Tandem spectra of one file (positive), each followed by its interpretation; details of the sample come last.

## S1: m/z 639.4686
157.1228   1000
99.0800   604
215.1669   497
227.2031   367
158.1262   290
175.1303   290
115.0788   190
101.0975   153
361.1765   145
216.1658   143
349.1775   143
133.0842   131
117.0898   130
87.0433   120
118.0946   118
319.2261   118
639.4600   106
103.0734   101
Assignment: Best ion formula, uncertain: C33H67O11+. Elutes at 6.3 min.

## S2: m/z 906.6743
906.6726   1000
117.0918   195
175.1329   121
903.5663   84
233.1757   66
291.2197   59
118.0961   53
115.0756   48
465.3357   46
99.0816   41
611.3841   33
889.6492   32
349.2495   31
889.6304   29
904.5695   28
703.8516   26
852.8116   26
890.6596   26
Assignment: Ion formula C45H96NO16+; adduct and structure open. This ion alone may not settle the call. Elutes at 6.3 min.

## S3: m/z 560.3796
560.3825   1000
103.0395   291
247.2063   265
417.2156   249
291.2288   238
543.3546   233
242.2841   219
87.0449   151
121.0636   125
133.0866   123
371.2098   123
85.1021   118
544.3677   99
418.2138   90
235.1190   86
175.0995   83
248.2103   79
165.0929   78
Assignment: Mass differences fit NH3 to 543.3546. Fragments with one fitting formula: 133.0866 C6H13O3+, 103.0395 C4H7O3+, 87.0449 C4H7O2+. Commonly read as 133.0866 (polyethylene glycol unit), though other structures fit. Formula: undetermined. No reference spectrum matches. Elutes at 6.4 min.

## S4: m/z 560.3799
560.3805   1000 (precursor)
103.0399   330
417.2102   304 (C20H33O9+ loss of C9H21N)
543.3502   267 (C29H51O9+ loss of NH3)
291.2312   186 (C19H31O2+)
131.0701   143 (C6H11O3+)
121.0643   139 (C8H9O+)
87.0445   130 (C4H7O2+)
247.2059   126 (C17H27O+)
133.0849   107 (C6H13O3+)
544.3569   105 (C29H52O9+•)
89.0594   81 (C4H9O2+)
242.2848   72 (C16H36N+)
507.3360   72
147.0653   69 (C6H11O4+)
209.1162   67 (C12H17O3+)
371.2064   60 (C19H31O7+ loss of C10H23NO2)
165.0919   52
Assignment: Ion formula C29H54NO9+; adduct and structure open. Elutes at 6.4 min.

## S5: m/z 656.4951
656.4948   1000 (precursor)
157.1223   304 (C9H17O2+)
99.0803   226 (C6H11O+)
227.2004   194 (C14H27O2+)
639.4677   164 (C33H67O11+ loss of NH3)
349.1746   131
215.1641   130 (C12H23O3+)
87.0451   109
640.4776   75
273.2082   61 (C18H27NO+•)
175.1309   58
115.0720   38
228.2042   34
233.1689   31
641.4569   31
203.1311   29
390.2941   27
379.1935   27
Assignment: Best ion formula, uncertain: C33H70NO11+. This ion alone may not settle the call. Elutes at 6.3 min.

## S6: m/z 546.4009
546.4011   1000 (precursor)
529.3752   618 (C29H53O8+ loss of NH3)
133.0860   321
291.2326   196 (C19H31O2+)
530.3751   161
247.2040   158 (C17H27O+)
89.0602   119
121.0639   106 (C8H9O+)
242.2849   87 (C16H36N+)
531.3816   83
177.1120   79
292.2301   66
403.2282   66
122.0663   62
87.0432   62 (C4H7O2+)
248.2089   59
335.2578   57
543.3621   56
Assignment: [M+NH4]+ of C29H52O8; a weak lead is CCCCCCCCCc1ccc(OCCOCCOCCOCCOCCOCCOCCO)cc1 or something close to it. Elutes at 6.4 min.
Structure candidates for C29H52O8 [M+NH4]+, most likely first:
0.21 CCCCCCC(C)(C)c1ccc(OCCOCCOCCOCCOCCOCCOCCO)cc1
0.12 CCCCCCCCCc1ccc(OCCOCCOCCOCCOCCOCCOCCO)cc1
0.67 none of these

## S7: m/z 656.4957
656.4957   1000 (precursor)
157.1238   444
639.4636   270 (C33H67O11+ loss of NH3)
227.1996   206 (C14H27O2+)
99.0801   186 (C6H11O+)
349.1753   166
215.1633   149 (C12H23O3+)
87.0444   114 (C4H7O2+)
640.4868   101
273.2074   91 (C18H27NO+•)
350.1848   62
653.3911   49
233.1742   42 (C12H25O4+)
331.2532   41
203.1314   38
319.2168   38
228.2029   35
359.2111   32
Assignment: Best ion formula, uncertain: C33H70NO11+. This ion alone may not settle the call. Elutes at 6.3 min.

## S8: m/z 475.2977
251.0466   1000 (C12H12O4P+)
363.1729   917 (C20H28O4P+ loss of C8H16)
307.1082   871 (C16H20O4P+ loss of C12H24)
419.2360   621 (C24H36O4P+ loss of C4H8)
475.3000   418 (precursor)
364.1744   383
420.2373   225
252.0515   177
308.1141   134
473.2999   93
223.1237   77
457.3832   76
473.3458   68
365.1711   66
307.8663   65
435.2215   61
243.2882   55
233.1708   54
Assignment: Ion C28H44O4P+, likely [M+H]+ of C28H43O4P; structure open. Elutes at 6.4 min.
Structure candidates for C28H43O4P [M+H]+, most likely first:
0.30 bis(2,4-ditert-butylphenyl) hydrogen phosphate, CC(C)(C)c1ccc(OP(=O)(O)Oc2ccc(C(C)(C)C)cc2C(C)(C)C)c(C(C)(C)C)c1
0.07 bis(2,6-ditert-butylphenyl) hydrogen phosphate, CC(C)(C)c1cccc(C(C)(C)C)c1OP(=O)(O)Oc1c(C(C)(C)C)cccc1C(C)(C)C
0.04 CC(C)(C)CC(C)(C)c1ccc(OP(=O)(O)Oc2ccc(C(C)(C)CC(C)(C)C)cc2)cc1
0.03 bis(3,5-ditert-butylphenyl) hydrogen phosphate, CC(C)(C)c1cc(OP(=O)(O)Oc2cc(C(C)(C)C)cc(C(C)(C)C)c2)cc(C(C)(C)C)c1
0.56 none of these

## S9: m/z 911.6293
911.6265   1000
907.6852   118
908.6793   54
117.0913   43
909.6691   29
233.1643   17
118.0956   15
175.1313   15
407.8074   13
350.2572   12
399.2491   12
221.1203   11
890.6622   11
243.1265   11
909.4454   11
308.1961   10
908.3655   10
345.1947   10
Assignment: Best ion formula, uncertain: C45H92NaO16+. This ion alone may not settle the call. Elutes at 6.3 min.

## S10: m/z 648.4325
648.4318   1000 (precursor)
103.0388   236 (C4H7O3+)
247.2039   190 (C17H27O+)
291.2338   162
242.2814   122
595.3873   93
131.0710   89 (C6H11O3+)
631.4105   84
235.1168   82 (C10H19O6+)
87.0399   65
361.1710   64 (C13H29O11+)
248.2059   56
645.6078   56
85.1018   52 (C6H13+)
165.0986   51
177.0903   49 (C11H13O2+)
147.0807   47 (C10H11O+)
195.1250   46 (C11H17NO2+•)
Assignment: Best ion formula, uncertain: C33H62NO11+. Elutes at 6.4 min.

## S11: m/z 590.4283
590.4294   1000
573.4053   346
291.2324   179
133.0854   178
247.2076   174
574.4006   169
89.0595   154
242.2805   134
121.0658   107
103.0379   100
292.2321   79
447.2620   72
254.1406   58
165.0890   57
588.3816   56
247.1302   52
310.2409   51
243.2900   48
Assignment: Ion formula C31H60NO9+; adduct and structure open. This scan alone may not settle the call. Elutes at 6.4 min.

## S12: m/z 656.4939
656.4926   1000 (precursor)
157.1217   535 (C9H17O2+)
99.0810   259 (C6H11O+)
227.1991   231 (C14H27O2+)
215.1646   223 (C12H23O3+)
87.0422   196
639.4639   152 (C33H67O11+ loss of NH3)
273.2035   95
242.2865   91
216.1694   84
640.4718   83
407.3004   77 (C21H43O7+)
117.0934   75
177.1095   75
203.1281   70 (C10H19O4+)
233.1748   70 (C12H25O4+)
619.4001   69
175.1307   64
Assignment: Best ion formula, uncertain: C33H70NO11+. Elutes at 6.2 min.

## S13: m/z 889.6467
117.0906   1000 (C6H13O2+)
175.1323   576 (C9H19O3+)
889.6337   374 (precursor)
233.1772   363
349.2523   312 (C25H33O+)
407.2951   283 (C28H39O2+)
291.2196   248
465.3382   202
408.2923   136
292.2218   134
115.0746   127 (C6H11O2+)
350.2571   125
99.0799   86 (C6H11O+)
235.1826   86
497.2579   86
581.4326   86
523.3672   81
176.1381   79
Assignment: [M+H]+ of C45H92O16; best candidate, uncertain: CC(O)COC(C)COC(C)COC(C)COC(C)COC(C)COC(C)COC(C)COC(C)COC(C)COC(C)COC(C)COC(C)COC(C)COC(C)CO. This scan alone may not settle the call. Elutes at 6.4 min.
Structure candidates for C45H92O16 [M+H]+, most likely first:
0.66 CC(O)COC(C)COC(C)COC(C)COC(C)COC(C)COC(C)COC(C)COC(C)COC(C)COC(C)COC(C)COC(C)COC(C)COC(C)CO
0.34 none of these

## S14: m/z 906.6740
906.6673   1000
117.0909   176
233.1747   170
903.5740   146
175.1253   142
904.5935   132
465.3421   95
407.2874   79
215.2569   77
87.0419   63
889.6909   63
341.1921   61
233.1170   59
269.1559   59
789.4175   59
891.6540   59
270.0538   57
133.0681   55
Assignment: Best ion formula, uncertain: C45H96NO16+. This scan alone may not settle the call. Elutes at 6.3 min.

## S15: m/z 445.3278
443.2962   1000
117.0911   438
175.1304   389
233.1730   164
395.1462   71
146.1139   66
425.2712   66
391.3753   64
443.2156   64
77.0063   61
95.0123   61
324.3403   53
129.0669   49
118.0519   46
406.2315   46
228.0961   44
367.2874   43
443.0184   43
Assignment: Best ion formula, uncertain: C23H45N2O6+. This scan alone may not settle the call. Some main peaks are unassigned, so the spectrum may be mixed. Elutes at 6.3 min.

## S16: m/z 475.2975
363.1720   1000 (C20H28O4P+ loss of C8H16)
251.0478   746
419.2315   599 (C24H36O4P+ loss of C4H8)
307.1083   592 (C16H20O4P+ loss of C12H24)
475.2958   569 (precursor)
364.1730   189
420.2356   184
252.0513   129
473.3146   105
473.3560   98
308.1103   90
419.3370   64
329.1588   63
118.0866   59
147.1157   59 (C11H15+)
421.2372   48
341.0856   47
326.7251   43
Assignment: Ion C28H44O4P+, likely [M+H]+ of C28H43O4P; structure open. Class: Organic phosphoric acids and derivatives. Elutes at 6.3 min.
Structure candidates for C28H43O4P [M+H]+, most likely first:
0.30 bis(2,4-ditert-butylphenyl) hydrogen phosphate, CC(C)(C)c1ccc(OP(=O)(O)Oc2ccc(C(C)(C)C)cc2C(C)(C)C)c(C(C)(C)C)c1
0.07 bis(2,6-ditert-butylphenyl) hydrogen phosphate, CC(C)(C)c1cccc(C(C)(C)C)c1OP(=O)(O)Oc1c(C(C)(C)C)cccc1C(C)(C)C
0.04 CC(C)(C)CC(C)(C)c1ccc(OP(=O)(O)Oc2ccc(C(C)(C)CC(C)(C)C)cc2)cc1
0.03 bis(3,5-ditert-butylphenyl) hydrogen phosphate, CC(C)(C)c1cc(OP(=O)(O)Oc2cc(C(C)(C)C)cc(C(C)(C)C)c2)cc(C(C)(C)C)c1
0.56 none of these

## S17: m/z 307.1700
129.0688   1000 (C10H9+ loss of C11H14O2)
307.1708   803 (precursor)
217.1024   621
91.0552   578
245.1308   524 (C19H17+ loss of C2H6O2)
141.0708   508
167.0857   488 (C13H11+ loss of C8H12O2)
117.0685   440
229.1033   426
257.1305   406 (C20H17+ loss of CH6O2)
219.1156   381 (C17H15+ loss of C4H8O2)
275.1419   354 (C20H19O+ loss of CH4O)
228.0941   331 (C18H12+•)
143.0878   317
171.0815   288
205.1005   283 (C16H13+ loss of C5H10O2)
128.0628   247 (C10H8+•)
105.0327   236 (C7H5O+)
Assignment: Ion C21H23O2+, likely [M+H]+ of C21H22O2; structure open. Elutes at 6.5 min.

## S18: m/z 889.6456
117.0905   1000 (C6H13O2+)
175.1353   664
233.1718   336
291.2163   232 (C15H31O5+)
407.3050   205
176.1342   194
349.2580   183 (C18H37O6+)
599.4278   131
581.4222   122 (C30H61O10+)
497.2653   116
523.3801   116 (C27H55O9+)
465.3407   102 (C24H49O8+)
367.2564   98
115.0786   89
363.1744   85
207.1010   80 (C12H15O3+)
242.2863   80
466.3469   80
Assignment: [M+H]+ of C45H92O16, probably CC(O)COC(C)COC(C)COC(C)COC(C)COC(C)COC(C)COC(C)COC(C)COC(C)COC(C)COC(C)COC(C)COC(C)COC(C)CO. Elutes at 6.3 min.
Structure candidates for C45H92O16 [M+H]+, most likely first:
0.71 CC(O)COC(C)COC(C)COC(C)COC(C)COC(C)COC(C)COC(C)COC(C)COC(C)COC(C)COC(C)COC(C)COC(C)COC(C)CO
0.29 none of these

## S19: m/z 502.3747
485.3469   1000 (C27H49O7+ loss of NH3)
502.3704   413 (precursor)
359.2075   342 (C18H31O7+ loss of C9H21N)
121.0652   253 (C8H9O+)
89.0594   242
291.2317   237
486.3491   232
247.2046   223 (C17H27O+)
165.0915   176 (C10H13O2+)
133.0856   148
149.0955   142 (C10H13O+)
360.2129   102
292.2359   77
177.1105   64
85.1026   61
134.0923   61
248.2081   59
421.2281   57
Assignment: Ion C27H52NO7+, likely [M+NH4]+ of C27H48O7; structure open. Elutes at 6.4 min.
Structure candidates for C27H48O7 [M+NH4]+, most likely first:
0.50 CCCCCCC(C)(C)c1ccc(OCCOCCOCCOCCOCCOCCO)cc1
0.50 none of these

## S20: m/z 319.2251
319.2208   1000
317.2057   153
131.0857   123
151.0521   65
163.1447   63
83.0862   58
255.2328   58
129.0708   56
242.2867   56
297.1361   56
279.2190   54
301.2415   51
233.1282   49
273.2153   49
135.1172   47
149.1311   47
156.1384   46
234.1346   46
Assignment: Fragments with one fitting formula: 156.1384 C9H18NO+, 135.1172 C10H15+, 131.0857 C10H11+, 83.0862 C6H11+. Formula: undetermined. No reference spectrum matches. Elutes at 6.3 min.

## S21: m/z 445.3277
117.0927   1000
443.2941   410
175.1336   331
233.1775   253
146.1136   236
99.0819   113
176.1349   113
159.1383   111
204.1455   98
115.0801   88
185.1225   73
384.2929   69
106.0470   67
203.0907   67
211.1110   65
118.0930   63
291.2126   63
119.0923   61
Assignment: Best ion formula, uncertain: C23H45N2O6+. This scan alone may not settle the call. Some main peaks are unassigned, so the spectrum may be mixed. Elutes at 6.3 min.

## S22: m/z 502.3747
485.3473   1000 (C27H49O7+ loss of NH3)
502.3756   501 (precursor)
359.2074   395 (C18H31O7+ loss of C9H21N)
89.0594   362
133.0861   318
486.3508   280
247.2055   203 (C17H27O+)
121.0645   157 (C8H9O+)
177.1132   137
165.0902   126 (C10H13O2+)
291.2307   101
209.1189   93
103.0406   83
360.2100   82
85.1018   73 (C6H13+)
242.2865   56
499.1971   50
163.1143   49
Assignment: Ion C27H52NO7+, likely [M+NH4]+ of C27H48O7; structure open. Elutes at 6.4 min.
Structure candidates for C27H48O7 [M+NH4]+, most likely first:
0.13 CCCCCCC(C)(C)c1ccc(OCCOCCOCCOCCOCCOCCO)cc1
0.12 CCCCCCCCCc1ccc(OCCOCCOCCOCCOCCOCCO)cc1
0.75 none of these

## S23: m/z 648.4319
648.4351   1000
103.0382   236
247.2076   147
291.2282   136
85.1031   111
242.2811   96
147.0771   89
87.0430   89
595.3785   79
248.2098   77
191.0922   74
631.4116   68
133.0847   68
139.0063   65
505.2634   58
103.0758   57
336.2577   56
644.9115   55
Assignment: Ion formula C33H62NO11+; adduct and structure open. Elutes at 6.4 min.

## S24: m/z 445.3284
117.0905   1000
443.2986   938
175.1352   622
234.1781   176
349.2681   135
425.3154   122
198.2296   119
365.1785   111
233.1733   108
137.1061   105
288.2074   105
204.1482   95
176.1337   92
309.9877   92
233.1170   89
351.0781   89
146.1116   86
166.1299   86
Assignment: Formula: undetermined. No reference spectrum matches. Elutes at 6.3 min.

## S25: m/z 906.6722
906.6751   1000 (precursor)
117.0917   187 (C6H13O2+)
175.1309   89
903.5613   54
233.1762   49 (C15H23NO+•)
101.0952   40 (C6H13O+)
99.0808   38 (C6H11O+)
889.6523   35
115.0778   35
890.6467   25
243.1519   22
527.3290   21
349.2601   21 (C21H35NO3+•)
523.3742   18
904.5635   18
291.2256   16
770.6348   16
799.0938   16
Assignment: Best ion formula, uncertain: C45H96NO16+. Elutes at 6.3 min.

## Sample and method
MS platform: maXis
Study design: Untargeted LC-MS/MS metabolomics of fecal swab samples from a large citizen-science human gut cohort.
Run type: blank
Data set: AmericanGut3K dataset
